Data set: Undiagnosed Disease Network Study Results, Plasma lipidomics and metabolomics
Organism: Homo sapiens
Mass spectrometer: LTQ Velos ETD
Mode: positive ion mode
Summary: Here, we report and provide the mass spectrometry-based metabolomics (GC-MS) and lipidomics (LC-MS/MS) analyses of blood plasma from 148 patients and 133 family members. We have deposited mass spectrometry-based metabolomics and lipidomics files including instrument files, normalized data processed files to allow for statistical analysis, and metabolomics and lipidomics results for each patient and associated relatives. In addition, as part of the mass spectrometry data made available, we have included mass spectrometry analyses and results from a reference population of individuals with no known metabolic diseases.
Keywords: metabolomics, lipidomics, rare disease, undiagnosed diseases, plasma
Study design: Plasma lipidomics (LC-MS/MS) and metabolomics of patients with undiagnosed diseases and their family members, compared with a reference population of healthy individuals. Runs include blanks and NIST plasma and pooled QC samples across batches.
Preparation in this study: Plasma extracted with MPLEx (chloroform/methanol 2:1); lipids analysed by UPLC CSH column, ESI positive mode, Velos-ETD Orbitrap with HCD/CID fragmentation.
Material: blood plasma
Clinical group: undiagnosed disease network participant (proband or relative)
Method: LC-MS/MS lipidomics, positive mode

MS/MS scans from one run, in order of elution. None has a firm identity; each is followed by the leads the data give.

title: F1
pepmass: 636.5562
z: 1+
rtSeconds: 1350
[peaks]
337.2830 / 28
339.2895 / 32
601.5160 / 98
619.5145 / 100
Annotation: The ion is C39H74NO5+. A better scan would help confirm this.

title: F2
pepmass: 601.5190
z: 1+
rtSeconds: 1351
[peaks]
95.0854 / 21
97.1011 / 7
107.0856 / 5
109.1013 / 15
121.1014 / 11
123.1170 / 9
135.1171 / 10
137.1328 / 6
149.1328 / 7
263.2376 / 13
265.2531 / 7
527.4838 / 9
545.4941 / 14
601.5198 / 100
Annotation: Tentative composition C39H69O4+.
Peak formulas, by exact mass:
  601.5198: C39H69O4+ (precursor)
  545.4941: C36H65O3+ (loss of C3H4O)
  527.4838: C36H63O2+ (loss of C3H6O2)
  265.2531: C18H33O+
  263.2376: C18H31O+
  149.1328: C11H17+
  137.1328: C10H17+
  135.1171: C10H15+
  123.1170: C9H15+
  121.1014: C9H13+
  109.1013: C8H13+
  107.0856: C8H11+
  97.1011: C7H13+
  95.0854: C7H11+

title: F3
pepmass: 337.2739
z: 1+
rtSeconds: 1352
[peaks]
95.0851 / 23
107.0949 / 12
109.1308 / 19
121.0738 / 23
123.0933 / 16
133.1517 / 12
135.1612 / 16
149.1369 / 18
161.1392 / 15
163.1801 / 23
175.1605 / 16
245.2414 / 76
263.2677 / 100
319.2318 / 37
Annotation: Tentative composition C21H37O3+.

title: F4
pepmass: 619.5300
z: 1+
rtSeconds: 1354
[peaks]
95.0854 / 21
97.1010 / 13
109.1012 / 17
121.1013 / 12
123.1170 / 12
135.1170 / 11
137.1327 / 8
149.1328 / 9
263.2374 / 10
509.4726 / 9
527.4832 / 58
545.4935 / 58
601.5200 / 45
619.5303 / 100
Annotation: C39H71O5+; most likely C39H70O5 as [M+H]+. No structure assigned.
Peak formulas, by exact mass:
  619.5303: C39H71O5+ (precursor)
  601.5200: C39H69O4+ (loss of H2O)
  545.4935: C36H65O3+ (loss of C3H6O2)
  527.4832: C36H63O2+ (loss of C3H8O3)
  509.4726: C36H61O+
  263.2374: C18H31O+
  149.1328: C11H17+
  137.1327: C10H17+
  135.1170: C10H15+
  123.1170: C9H15+
  121.1013: C9H13+
  109.1012: C8H13+
  97.1010: C7H13+
  95.0854: C7H11+

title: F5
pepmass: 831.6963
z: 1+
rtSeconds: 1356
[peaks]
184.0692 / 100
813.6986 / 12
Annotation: Tentative composition C47H96N2O7P+.

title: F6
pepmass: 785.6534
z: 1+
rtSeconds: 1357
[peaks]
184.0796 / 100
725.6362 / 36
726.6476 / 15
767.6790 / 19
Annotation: Tentative composition C45H90N2O6P+. Some main peaks are unassigned, so the spectrum may be mixed.

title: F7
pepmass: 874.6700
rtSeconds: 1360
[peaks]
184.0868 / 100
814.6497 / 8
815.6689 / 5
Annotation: The ion is C52H93NO7P+. Likely class: Glycerophospholipids. A better scan would help confirm this.
Peak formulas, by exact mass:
  815.6689: C51H92O5P+ (loss of CHNO2)
  814.6497: C50H89NO5P+ (loss of C2H4O2)

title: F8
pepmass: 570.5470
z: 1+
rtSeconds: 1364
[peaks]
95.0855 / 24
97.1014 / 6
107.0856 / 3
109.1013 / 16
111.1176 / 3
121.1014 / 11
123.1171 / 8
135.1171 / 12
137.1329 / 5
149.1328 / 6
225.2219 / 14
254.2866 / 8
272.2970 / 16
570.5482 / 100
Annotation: By mass alone: 149.1328 C11H17+, 137.1329 C10H17+, 135.1171 C10H15+, 123.1171 C9H15+, 121.1014 C9H13+, 111.1176 C8H15+, 109.1013 C8H13+, 107.0856 C8H11+, 97.1014 C7H13+, 95.0855 C7H11+. No confident formula. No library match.

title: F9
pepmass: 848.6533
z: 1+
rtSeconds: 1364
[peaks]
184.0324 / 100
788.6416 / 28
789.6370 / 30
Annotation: Tentative composition C50H91NO7P+. A better scan would help confirm this.

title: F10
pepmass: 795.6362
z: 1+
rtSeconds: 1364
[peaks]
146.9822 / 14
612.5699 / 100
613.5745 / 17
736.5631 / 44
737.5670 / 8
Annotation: C44H89N2NaO6P+; most likely C44H89N2O6P as [M+Na]+. No structure assigned. Likely class: Sphingolipids.
Peak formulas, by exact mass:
  736.5631: C41H80NNaO6P+ (loss of C3H9N)
  146.9822: C2H5NaO4P+

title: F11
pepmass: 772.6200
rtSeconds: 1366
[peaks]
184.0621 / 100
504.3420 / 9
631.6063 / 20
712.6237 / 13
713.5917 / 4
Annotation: Tentative composition C44H87NO7P+. A better scan would help confirm this.

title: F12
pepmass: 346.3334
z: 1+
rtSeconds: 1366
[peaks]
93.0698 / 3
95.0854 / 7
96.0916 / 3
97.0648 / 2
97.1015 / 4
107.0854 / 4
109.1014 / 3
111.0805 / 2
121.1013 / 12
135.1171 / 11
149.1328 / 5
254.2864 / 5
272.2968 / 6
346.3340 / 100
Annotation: By mass alone: 135.1171 C10H15+, 121.1013 C9H13+, 109.1014 C8H13+, 107.0854 C8H11+, 97.1015 C7H13+, 95.0854 C7H11+, 93.0698 C7H9+. No confident formula. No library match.

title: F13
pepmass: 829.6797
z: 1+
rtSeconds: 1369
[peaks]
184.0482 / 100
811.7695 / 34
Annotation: Tentative composition C47H94N2O7P+. A better scan would help confirm this.
Peak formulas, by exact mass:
  184.0482: C7H8N2O4+•

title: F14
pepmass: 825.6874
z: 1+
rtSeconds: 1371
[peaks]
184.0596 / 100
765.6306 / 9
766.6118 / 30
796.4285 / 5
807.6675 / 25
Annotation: Tentative composition C48H94N2O6P+. A better scan would help confirm this.

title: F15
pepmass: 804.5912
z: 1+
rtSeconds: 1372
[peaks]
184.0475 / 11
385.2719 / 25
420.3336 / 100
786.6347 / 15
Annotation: The ion is C47H83NO7P+. A better scan would help confirm this.

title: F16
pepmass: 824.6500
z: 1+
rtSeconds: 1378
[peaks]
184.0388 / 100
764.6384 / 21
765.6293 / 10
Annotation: C48H91NO7P+; most likely C48H90NO7P as [M+H]+. No structure assigned. Likely class: Glycerophospholipids. A better scan would help confirm this.
Peak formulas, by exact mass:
  184.0388: C11H6NO2+

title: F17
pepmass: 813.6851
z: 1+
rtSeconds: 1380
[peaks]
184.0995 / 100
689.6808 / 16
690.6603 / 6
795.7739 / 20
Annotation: Probably SM 42:2;O2, C47H93N2O6P, as [M+H]+. A better scan would help confirm this.
Peak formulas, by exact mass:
  184.0995: C12H12N2+•

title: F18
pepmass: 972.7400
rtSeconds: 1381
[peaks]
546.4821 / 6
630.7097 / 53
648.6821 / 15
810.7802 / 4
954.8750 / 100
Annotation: Tentative composition C54H102NO13+. A better scan would help confirm this. Some main peaks are unassigned, so the spectrum may be mixed.

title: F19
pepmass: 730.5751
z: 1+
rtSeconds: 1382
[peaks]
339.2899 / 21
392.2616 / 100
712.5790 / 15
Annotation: Tentative composition C41H81NO7P+. Likely class: Glycerophospholipids.
Peak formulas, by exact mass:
  339.2899: C21H39O3+

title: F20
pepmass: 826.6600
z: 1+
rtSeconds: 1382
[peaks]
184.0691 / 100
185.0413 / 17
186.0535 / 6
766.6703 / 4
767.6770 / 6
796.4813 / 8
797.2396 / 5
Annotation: Tentative composition C48H91NO7P+. The selected precursor is its M+2 isotope peak.

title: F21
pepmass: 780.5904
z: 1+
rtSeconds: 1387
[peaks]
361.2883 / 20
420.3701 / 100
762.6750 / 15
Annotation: Tentative composition C45H83NO7P+.

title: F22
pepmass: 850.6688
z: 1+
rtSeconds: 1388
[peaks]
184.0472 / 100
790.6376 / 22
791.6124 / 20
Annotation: The ion is C50H93NO7P+. A better scan would help confirm this. Some main peaks are unassigned, so the spectrum may be mixed.

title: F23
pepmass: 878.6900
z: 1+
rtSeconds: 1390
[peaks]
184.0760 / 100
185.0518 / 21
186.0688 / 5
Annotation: Tentatively the lipid PC O-44:6 (C52H94NO7P, [M+H]+). The selected precursor is its M+2 isotope peak.

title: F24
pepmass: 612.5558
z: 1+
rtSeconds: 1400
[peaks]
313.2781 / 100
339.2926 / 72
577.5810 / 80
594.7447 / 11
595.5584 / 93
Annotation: The ion is C37H74NO5+.

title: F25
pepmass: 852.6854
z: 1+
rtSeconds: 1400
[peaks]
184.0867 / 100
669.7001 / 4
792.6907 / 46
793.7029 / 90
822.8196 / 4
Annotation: Tentative composition C50H95NO7P+. A better scan would help confirm this.

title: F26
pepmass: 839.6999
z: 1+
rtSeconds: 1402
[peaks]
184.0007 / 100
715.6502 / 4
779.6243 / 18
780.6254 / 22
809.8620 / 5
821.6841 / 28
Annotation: Probably SM 44:3;O2, C49H95N2O6P, as [M+H]+. A better scan would help confirm this.
Peak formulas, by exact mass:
  780.6254: C46H87NO6P+ (loss of C3H9N)
  184.0007: C3H7NO6P+

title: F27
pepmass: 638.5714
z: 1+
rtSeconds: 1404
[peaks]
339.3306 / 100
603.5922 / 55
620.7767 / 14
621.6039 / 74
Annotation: The ion is C39H76NO5+. A better scan would help confirm this. Some main peaks are unassigned, so the spectrum may be mixed.

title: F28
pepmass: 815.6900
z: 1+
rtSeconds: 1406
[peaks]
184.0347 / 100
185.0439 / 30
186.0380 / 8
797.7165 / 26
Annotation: Tentative composition C47H94N2O6P+. The selected precursor is its M+2 isotope peak.

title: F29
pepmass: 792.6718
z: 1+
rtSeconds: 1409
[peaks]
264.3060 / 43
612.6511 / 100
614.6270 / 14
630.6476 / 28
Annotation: The ion is C48H90NO7+. A better scan would help confirm this.
